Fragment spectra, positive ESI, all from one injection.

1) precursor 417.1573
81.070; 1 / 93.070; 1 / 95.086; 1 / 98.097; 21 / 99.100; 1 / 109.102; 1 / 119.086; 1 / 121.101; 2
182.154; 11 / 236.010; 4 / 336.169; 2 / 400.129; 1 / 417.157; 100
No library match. Formula: undetermined. Fragments with one fitting formula: 119.086 C9H11+, 109.102 C8H13+, 98.097 C6H12N+, 95.086 C7H11+, 81.070 C6H9+. Retention 416 s.

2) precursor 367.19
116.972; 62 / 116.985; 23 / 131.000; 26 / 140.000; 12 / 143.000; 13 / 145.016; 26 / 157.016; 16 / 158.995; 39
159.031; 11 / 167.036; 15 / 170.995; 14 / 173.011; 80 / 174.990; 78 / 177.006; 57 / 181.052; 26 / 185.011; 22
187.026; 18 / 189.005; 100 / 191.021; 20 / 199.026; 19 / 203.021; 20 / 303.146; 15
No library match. Formula: undetermined. Retention 424 s.

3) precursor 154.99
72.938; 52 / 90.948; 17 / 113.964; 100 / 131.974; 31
Reads as inorganic or metal-containing ion. Estimated probability 0.80. Retention 426 s.

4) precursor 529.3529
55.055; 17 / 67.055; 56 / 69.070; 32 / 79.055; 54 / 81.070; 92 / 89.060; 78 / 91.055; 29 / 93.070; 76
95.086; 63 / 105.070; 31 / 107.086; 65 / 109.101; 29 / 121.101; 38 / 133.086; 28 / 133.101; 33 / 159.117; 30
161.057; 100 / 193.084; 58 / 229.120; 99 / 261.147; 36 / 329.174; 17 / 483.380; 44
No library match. Formula: undetermined. Fragments with one fitting formula: 159.117 C12H15+, 109.101 C8H13+, 107.086 C8H11+, 105.070 C8H9+, 95.086 C7H11+, 93.070 C7H9+, 91.055 C7H7+, 89.060 C4H9O2+, 81.070 C6H9+, 79.055 C6H7+, 69.070 C5H9+. Possible markers: 91.055 (benzyl or tropylium), 89.060 (polyethylene glycol unit). Retention 423 s.

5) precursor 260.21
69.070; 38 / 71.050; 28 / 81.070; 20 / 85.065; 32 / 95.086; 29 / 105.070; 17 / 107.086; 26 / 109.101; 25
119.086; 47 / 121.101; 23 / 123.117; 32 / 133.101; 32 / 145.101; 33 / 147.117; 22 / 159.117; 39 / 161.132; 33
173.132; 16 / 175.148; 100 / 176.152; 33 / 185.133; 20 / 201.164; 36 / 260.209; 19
Tentative composition C18H27O+. What was isolated is the M+1 isotope of that ion. Estimated probability 0.75. Retention 421 s.

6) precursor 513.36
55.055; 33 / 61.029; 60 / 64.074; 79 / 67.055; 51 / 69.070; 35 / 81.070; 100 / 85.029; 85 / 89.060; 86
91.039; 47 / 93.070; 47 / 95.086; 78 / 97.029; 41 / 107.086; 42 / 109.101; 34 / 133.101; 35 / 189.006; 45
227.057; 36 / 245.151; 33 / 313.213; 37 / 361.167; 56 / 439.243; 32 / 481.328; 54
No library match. Formula: undetermined. Fragments with one fitting formula: 109.101 C8H13+, 107.086 C8H11+, 97.029 C5H5O2+, 95.086 C7H11+, 93.070 C7H9+, 91.039 C3H7O3+, 89.060 C4H9O2+, 85.029 C4H5O2+, 81.070 C6H9+, 69.070 C5H9+, 67.055 C5H7+, 61.029 C2H5O2+. Possible markers: 89.060 (polyethylene glycol unit). Retention 428 s.

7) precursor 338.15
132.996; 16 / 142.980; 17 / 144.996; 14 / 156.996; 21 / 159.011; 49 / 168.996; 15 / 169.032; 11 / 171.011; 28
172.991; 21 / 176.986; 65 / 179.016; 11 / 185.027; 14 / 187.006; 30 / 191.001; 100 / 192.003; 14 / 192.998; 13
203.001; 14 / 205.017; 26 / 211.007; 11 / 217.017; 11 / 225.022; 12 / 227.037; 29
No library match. Formula: undetermined. Retention 417 s.

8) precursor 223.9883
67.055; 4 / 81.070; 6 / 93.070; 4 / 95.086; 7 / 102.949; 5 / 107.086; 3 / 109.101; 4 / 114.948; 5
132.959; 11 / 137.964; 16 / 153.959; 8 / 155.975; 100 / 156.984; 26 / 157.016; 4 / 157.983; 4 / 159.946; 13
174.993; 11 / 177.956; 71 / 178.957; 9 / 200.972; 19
Reads as inorganic or metal-containing ion. Estimated probability 0.80. Retention 419 s.

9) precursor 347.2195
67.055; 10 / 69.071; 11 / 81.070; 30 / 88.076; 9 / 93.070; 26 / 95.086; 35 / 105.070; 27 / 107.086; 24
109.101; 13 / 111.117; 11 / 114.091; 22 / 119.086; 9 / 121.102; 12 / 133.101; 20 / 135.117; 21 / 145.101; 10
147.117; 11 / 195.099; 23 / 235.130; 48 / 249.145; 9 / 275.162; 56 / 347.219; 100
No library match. Formula: undetermined. Fragments with one fitting formula: 119.086 C9H11+, 114.091 C6H12NO+, 111.117 C8H15+, 109.101 C8H13+, 107.086 C8H11+, 105.070 C8H9+, 95.086 C7H11+, 93.070 C7H9+, 88.076 C4H10NO+, 81.070 C6H9+, 69.071 C5H9+. Retention 416 s.

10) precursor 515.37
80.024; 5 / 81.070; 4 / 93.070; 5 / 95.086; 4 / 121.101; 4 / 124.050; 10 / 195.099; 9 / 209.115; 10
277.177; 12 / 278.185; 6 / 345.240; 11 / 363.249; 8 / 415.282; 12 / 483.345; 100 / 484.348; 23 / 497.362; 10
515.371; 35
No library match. Formula: undetermined. Retention 417 s.

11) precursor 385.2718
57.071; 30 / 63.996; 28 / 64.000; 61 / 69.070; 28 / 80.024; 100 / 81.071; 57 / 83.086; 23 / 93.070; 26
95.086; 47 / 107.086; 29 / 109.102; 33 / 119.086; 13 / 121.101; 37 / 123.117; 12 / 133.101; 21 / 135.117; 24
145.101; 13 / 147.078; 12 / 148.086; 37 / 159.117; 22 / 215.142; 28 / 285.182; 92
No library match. Formula: undetermined. Fragments with one fitting formula: 159.117 C12H15+, 119.086 C9H11+, 109.102 C8H13+, 107.086 C8H11+, 95.086 C7H11+, 93.070 C7H9+, 83.086 C6H11+, 81.071 C6H9+, 80.024 C3H2N3+, 69.070 C5H9+. Retention 416 s.

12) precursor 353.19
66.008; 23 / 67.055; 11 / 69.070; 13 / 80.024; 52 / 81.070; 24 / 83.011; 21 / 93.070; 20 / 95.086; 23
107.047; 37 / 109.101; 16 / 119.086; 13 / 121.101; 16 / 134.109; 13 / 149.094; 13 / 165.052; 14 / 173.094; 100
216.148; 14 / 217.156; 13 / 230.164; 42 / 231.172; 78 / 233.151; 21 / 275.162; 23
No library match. Formula: undetermined. Fragments with one fitting formula: 119.086 C9H11+, 109.101 C8H13+, 95.086 C7H11+, 93.070 C7H9+, 81.070 C6H9+, 80.024 C3H2N3+, 69.070 C5H9+, 67.055 C5H7+. Retention 425 s.

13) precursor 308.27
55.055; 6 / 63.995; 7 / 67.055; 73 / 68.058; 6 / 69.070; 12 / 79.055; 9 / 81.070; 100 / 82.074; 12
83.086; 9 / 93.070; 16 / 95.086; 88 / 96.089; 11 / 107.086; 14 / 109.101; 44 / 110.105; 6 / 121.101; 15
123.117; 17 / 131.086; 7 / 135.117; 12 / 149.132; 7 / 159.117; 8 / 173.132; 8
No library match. Formula: undetermined. Fragments with one fitting formula: 149.132 C11H17+, 109.101 C8H13+, 107.086 C8H11+, 95.086 C7H11+, 93.070 C7H9+, 83.086 C6H11+, 81.070 C6H9+, 79.055 C6H7+, 69.070 C5H9+, 67.055 C5H7+. Retention 419 s.

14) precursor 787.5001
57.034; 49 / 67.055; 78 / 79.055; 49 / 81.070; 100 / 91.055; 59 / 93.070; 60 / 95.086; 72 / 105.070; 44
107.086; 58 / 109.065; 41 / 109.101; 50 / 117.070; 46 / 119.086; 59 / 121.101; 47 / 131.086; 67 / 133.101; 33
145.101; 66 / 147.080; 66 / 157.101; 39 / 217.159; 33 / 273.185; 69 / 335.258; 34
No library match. Formula: undetermined. Fragments with one fitting formula: 157.101 C12H13+, 131.086 C10H11+, 119.086 C9H11+, 117.070 C9H9+, 109.101 C8H13+, 109.065 C7H9O+, 107.086 C8H11+, 105.070 C8H9+, 95.086 C7H11+, 93.070 C7H9+, 91.055 C7H7+, 81.070 C6H9+, 79.055 C6H7+, 67.055 C5H7+. Possible markers: 91.055 (benzyl or tropylium). Retention 422 s.

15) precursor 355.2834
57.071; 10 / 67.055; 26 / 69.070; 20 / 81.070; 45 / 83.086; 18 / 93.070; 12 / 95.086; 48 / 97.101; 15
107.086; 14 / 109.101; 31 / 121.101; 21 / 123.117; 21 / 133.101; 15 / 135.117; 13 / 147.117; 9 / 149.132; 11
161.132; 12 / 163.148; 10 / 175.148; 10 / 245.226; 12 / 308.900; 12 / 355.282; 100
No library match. Formula: undetermined. Fragments with one fitting formula: 163.148 C12H19+, 149.132 C11H17+, 109.101 C8H13+, 107.086 C8H11+, 97.101 C7H13+, 95.086 C7H11+, 93.070 C7H9+, 83.086 C6H11+, 81.070 C6H9+, 69.070 C5H9+, 67.055 C5H7+. Retention 421 s.

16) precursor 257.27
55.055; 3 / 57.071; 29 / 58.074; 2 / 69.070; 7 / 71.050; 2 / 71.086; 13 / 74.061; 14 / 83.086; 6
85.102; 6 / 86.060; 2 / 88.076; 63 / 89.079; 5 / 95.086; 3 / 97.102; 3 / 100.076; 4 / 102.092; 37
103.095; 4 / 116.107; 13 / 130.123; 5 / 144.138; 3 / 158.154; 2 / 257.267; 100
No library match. Formula: undetermined. Retention 429 s.

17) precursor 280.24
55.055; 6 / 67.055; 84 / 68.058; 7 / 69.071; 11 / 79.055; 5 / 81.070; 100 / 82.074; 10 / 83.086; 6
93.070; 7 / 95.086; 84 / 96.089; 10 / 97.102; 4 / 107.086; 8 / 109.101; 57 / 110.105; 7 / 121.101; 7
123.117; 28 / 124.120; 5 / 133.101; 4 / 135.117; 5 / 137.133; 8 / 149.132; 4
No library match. Formula: undetermined. Fragments with one fitting formula: 137.133 C10H17+, 109.101 C8H13+, 107.086 C8H11+, 95.086 C7H11+, 93.070 C7H9+, 83.086 C6H11+, 81.070 C6H9+, 69.071 C5H9+, 67.055 C5H7+. Retention 418 s.

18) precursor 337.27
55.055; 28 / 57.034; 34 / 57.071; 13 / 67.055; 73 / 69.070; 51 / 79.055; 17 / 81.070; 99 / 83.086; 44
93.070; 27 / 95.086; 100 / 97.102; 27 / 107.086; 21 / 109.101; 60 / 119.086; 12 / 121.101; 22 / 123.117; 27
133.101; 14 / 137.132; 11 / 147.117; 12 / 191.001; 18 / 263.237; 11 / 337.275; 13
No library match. Formula: undetermined. Fragments with one fitting formula: 137.132 C10H17+, 119.086 C9H11+, 109.101 C8H13+, 107.086 C8H11+, 97.102 C7H13+, 95.086 C7H11+, 93.070 C7H9+, 83.086 C6H11+, 81.070 C6H9+, 79.055 C6H7+, 69.070 C5H9+, 67.055 C5H7+, 57.071 C4H9+. Retention 422 s.

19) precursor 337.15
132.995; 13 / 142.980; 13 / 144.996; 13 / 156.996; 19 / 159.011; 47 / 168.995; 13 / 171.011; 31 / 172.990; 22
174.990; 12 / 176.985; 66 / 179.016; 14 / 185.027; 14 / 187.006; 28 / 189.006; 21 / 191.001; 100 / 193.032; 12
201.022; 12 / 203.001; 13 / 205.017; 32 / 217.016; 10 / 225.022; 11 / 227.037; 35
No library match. Formula: undetermined. Retention 418 s.

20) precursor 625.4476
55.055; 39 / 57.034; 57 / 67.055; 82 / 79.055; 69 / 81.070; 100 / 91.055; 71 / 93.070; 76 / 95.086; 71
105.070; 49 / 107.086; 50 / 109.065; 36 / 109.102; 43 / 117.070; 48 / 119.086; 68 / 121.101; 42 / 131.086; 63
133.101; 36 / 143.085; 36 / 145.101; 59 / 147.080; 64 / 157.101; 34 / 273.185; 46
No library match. Formula: undetermined. Fragments with one fitting formula: 157.101 C12H13+, 143.085 C11H11+, 131.086 C10H11+, 119.086 C9H11+, 117.070 C9H9+, 109.102 C8H13+, 109.065 C7H9O+, 107.086 C8H11+, 105.070 C8H9+, 95.086 C7H11+, 93.070 C7H9+, 91.055 C7H7+, 81.070 C6H9+, 79.055 C6H7+, 67.055 C5H7+. Possible markers: 91.055 (benzyl or tropylium). Retention 424 s.

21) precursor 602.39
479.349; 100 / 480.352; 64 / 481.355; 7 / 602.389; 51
Ion C37H54NaO5+, likely [M+Na]+ of C37H54O5; structure open. What was isolated is the M+1 isotope of that ion. Estimated probability 0.89. Retention 427 s.

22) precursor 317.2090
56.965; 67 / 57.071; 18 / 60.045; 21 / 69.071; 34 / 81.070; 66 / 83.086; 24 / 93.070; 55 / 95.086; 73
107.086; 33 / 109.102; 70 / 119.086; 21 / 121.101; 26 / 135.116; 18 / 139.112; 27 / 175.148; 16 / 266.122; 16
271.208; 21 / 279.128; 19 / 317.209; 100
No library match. Formula: undetermined. Fragments with one fitting formula: 139.112 C9H15O+, 119.086 C9H11+, 109.102 C8H13+, 107.086 C8H11+, 95.086 C7H11+, 93.070 C7H9+, 83.086 C6H11+, 81.070 C6H9+, 69.071 C5H9+, 60.045 C2H6NO+. Retention 417 s.

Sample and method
Organism: Euphorbiaceae
Instrument: Q-Exactive Plus
Preparation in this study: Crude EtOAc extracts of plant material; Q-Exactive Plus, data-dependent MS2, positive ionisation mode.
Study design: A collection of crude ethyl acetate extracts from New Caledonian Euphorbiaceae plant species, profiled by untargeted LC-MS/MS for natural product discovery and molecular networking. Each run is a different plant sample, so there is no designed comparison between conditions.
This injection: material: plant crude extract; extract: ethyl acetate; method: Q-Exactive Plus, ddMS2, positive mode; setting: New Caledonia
Title: New Caledonian Euphorbiaceae part1
